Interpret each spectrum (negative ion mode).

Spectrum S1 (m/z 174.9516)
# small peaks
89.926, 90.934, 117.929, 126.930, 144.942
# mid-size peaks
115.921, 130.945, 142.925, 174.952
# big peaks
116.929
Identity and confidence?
Reads as inorganic or metal-containing ion. RT 10.2 min. Energy setting: 40.

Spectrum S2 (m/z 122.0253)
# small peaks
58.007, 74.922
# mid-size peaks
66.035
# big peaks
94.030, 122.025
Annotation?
C6H4NO2-; most likely C6H5NO2 as [M-H]-. No structure assigned. RT 10.2 min. Energy setting: 40.
Peak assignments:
- 66.035 C4H4N- loss of C2O2
- 94.030 C5H4NO- loss of CO
- 122.025 precursor

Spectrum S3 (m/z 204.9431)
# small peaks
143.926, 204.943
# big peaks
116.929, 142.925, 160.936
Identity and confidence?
Reads as inorganic or metal-containing ion. RT 10.2 min. Energy setting: 40.

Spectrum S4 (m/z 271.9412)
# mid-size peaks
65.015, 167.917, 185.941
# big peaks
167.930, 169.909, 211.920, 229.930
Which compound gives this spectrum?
Reads as inorganic or metal-containing ion. RT 10.2 min. Energy setting: 40.

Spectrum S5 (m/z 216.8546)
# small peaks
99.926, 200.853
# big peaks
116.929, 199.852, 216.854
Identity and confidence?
Reads as inorganic or metal-containing ion. RT 10.2 min. Energy setting: 40.

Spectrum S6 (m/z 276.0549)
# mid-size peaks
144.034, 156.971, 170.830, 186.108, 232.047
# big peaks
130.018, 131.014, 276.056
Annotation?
Candidate ion formulas, none certain: C13H11ClN3O2- 0.18. RT 10.2 min. Energy setting: 40.

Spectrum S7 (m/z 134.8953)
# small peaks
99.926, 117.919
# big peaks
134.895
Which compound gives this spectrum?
Reads as inorganic or metal-containing ion. A better scan would help confirm this. RT 10.2 min. Energy setting: 40.

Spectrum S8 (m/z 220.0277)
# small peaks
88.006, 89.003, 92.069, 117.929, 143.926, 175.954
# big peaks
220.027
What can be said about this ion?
Reads as inorganic or metal-containing ion. A better scan would help confirm this. RT 10.2 min. Energy setting: 40.

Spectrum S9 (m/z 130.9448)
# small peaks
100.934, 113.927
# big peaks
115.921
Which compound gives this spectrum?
Reads as inorganic or metal-containing ion. RT 10.2 min. Energy setting: 40.

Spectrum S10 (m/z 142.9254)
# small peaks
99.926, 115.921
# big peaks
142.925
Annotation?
Ion formula probably C3BrN2-. RT 10.2 min. Energy setting: 40.

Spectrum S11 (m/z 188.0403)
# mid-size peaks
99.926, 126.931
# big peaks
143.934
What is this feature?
Reads as inorganic or metal-containing ion. RT 10.3 min. Energy setting: 40.

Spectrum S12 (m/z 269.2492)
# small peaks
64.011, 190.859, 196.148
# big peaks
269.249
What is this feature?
Ion formula probably C17H33O2-. RT 10.3 min. Energy setting: 40.

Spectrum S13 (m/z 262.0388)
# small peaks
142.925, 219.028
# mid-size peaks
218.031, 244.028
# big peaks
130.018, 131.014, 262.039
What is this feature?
Reads as metal adduct ion. RT 10.3 min. Energy setting: 40.

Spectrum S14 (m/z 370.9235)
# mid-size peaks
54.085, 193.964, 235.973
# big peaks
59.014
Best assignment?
Reads as inorganic or metal-containing ion. RT 10.3 min. Energy setting: 40.

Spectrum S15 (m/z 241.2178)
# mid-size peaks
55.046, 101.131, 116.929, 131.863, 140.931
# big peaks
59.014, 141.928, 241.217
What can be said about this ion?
C15H29O2-; most likely C15H30O2 as [M-H]-. No structure assigned. The spectrum may be mixed. RT 10.3 min. Energy setting: 40.

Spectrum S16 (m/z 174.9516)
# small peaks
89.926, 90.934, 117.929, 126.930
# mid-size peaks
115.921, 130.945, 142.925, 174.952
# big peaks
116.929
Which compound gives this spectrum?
Reads as inorganic or metal-containing ion. RT 10.3 min. Energy setting: 40.

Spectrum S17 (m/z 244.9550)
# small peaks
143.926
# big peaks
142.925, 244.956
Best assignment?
Reads as inorganic or metal-containing ion. RT 10.3 min. Energy setting: 40.

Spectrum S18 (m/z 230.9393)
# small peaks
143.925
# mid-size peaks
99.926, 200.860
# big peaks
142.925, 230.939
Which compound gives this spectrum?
Reads as inorganic or metal-containing ion. The spectrum may be mixed. RT 10.3 min. Energy setting: 40.

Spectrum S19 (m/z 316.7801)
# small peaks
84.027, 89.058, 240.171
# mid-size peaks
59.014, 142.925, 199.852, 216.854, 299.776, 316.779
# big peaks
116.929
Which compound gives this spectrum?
Reads as inorganic or metal-containing ion. RT 10.4 min. Energy setting: 40.

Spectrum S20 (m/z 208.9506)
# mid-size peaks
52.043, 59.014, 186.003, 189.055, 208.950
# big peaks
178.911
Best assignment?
Reads as inorganic or metal-containing ion. A better scan would help confirm this. The spectrum may be mixed. RT 10.4 min. Energy setting: 40.

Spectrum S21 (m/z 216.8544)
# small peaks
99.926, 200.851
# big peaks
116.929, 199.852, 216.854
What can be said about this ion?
Reads as inorganic or metal-containing ion. RT 10.4 min. Energy setting: 40.

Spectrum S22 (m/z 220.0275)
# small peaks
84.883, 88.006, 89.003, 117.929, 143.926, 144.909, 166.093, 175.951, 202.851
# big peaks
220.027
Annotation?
Reads as inorganic or metal-containing ion. A better scan would help confirm this. RT 10.4 min. Energy setting: 40.

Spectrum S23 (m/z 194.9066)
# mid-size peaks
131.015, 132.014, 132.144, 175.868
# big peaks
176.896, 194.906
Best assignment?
Reads as inorganic or metal-containing ion. A better scan would help confirm this. The spectrum may be mixed. RT 10.4 min. Energy setting: 40.

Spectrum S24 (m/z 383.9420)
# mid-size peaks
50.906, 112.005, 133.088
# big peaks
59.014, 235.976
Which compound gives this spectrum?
Unknown. RT 10.4 min. Energy setting: 40.

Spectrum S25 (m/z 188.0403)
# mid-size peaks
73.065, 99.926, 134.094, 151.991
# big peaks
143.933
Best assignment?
Reads as inorganic or metal-containing ion. A better scan would help confirm this. RT 10.4 min. Energy setting: 40.

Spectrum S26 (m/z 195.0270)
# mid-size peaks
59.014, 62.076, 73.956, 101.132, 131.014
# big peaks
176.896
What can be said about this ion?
Reads as inorganic or metal-containing ion. A better scan would help confirm this. The spectrum may be mixed. RT 10.4 min. Energy setting: 40.

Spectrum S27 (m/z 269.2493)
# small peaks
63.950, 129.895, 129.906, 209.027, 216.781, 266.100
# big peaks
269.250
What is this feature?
Ion formula probably C17H33O2-. RT 10.5 min. Energy setting: 40.

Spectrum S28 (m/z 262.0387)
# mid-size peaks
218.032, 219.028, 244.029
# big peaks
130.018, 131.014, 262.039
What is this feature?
Reads as metal adduct ion. RT 10.5 min. Energy setting: 40.

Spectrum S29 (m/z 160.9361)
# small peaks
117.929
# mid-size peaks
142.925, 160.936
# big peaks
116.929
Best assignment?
Reads as inorganic or metal-containing ion. RT 10.5 min. Energy setting: 40.

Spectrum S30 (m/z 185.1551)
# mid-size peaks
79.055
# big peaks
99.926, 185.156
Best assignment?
Ion formula probably C11H21O2-. A better scan would help confirm this. RT 10.5 min. Energy setting: 40.

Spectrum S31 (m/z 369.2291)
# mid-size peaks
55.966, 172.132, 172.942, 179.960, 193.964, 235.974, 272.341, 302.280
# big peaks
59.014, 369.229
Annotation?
Composition C20H33O6-; not identified further. A better scan would help confirm this. RT 10.5 min. Energy setting: 40.

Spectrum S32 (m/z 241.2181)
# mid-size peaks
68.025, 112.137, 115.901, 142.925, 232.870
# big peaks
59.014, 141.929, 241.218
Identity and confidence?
C15H29O2-; most likely C15H30O2 as [M-H]-. No structure assigned. The spectrum may be mixed. RT 10.5 min. Energy setting: 40.

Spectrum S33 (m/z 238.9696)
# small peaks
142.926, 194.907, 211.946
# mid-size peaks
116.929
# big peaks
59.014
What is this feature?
Candidate ion formulas, none certain: C6H7O6S2- 0.37. RT 10.5 min. Energy setting: 40.

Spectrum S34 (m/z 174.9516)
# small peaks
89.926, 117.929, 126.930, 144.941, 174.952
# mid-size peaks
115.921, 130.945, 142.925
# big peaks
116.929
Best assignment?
Reads as inorganic or metal-containing ion. RT 10.5 min. Energy setting: 40.

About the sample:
MS platform: Thermo Q Exactive HF hybrid Orbitrap
Sample: run type: pooled QC; material: Brain cortex; chromatography: Reversed phase; Thermo Hypersil GOLD aQ (100 x 2.1mm,1.9um)
Study: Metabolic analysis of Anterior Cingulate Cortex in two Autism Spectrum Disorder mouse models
